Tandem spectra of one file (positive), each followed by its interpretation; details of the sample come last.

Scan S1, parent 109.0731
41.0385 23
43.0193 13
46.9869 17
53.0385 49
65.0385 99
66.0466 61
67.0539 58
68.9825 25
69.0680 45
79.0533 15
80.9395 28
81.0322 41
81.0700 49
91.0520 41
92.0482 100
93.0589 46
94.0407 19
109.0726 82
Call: Small ions: 41.0385 C3H5+. Observed at 7.3 min.

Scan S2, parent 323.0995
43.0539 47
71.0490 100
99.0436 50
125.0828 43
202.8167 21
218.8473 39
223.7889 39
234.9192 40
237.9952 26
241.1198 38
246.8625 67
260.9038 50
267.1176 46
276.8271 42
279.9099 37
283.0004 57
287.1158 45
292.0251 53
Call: Ion formula probably C16H16N2NaO4+. This ion alone may not settle the call. Much of the strong signal is not assigned to this ion. Observed at 7.3 min.

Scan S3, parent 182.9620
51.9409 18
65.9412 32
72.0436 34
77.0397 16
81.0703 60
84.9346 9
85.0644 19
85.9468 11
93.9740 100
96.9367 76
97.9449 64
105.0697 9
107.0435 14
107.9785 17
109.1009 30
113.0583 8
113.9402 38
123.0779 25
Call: Unknown. Observed at 7.3 min.

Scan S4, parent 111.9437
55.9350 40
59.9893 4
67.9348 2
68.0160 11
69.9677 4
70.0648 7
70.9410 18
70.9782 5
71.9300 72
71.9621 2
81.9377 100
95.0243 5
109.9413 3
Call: Reads as inorganic or metal-containing ion. Observed at 7.4 min.

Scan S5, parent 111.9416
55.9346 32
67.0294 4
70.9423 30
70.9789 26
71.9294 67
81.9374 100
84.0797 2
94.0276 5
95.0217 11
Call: Reads as inorganic or metal-containing ion. Observed at 7.4 min.

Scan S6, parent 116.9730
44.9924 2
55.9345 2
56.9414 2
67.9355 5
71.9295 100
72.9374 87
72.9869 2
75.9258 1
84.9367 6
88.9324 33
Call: Reads as inorganic or metal-containing ion. Observed at 7.4 min.

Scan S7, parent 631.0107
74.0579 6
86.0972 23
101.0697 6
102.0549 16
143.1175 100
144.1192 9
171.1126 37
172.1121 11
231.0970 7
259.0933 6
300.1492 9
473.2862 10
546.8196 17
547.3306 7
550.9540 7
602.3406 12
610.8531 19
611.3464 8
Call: Small ions: 172.1121 C12H14N+, 102.0549 C4H8NO2+, 101.0697 C4H9N2O+, 86.0972 C5H12N+. Often a marker: 86.0972 (leucine or isoleucine immonium); isomers are possible. Observed at 7.3 min.

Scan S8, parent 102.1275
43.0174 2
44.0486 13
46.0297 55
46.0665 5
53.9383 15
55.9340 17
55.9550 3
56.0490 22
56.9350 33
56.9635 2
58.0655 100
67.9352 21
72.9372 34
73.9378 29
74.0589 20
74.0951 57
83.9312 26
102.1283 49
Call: Likely formula C6H15N ([M+H]+, ion C6H16N+). Much of the strong signal is not assigned to this ion. Observed at 7.3 min.

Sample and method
Source: Homo sapiens
Acquired on: 6545 Q-TOF LC/MS
Run details: dose: 5 uL injection; method: reversed-phase LC
Dataset: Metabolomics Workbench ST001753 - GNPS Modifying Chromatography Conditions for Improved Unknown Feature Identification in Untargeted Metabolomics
Keywords: GNPS
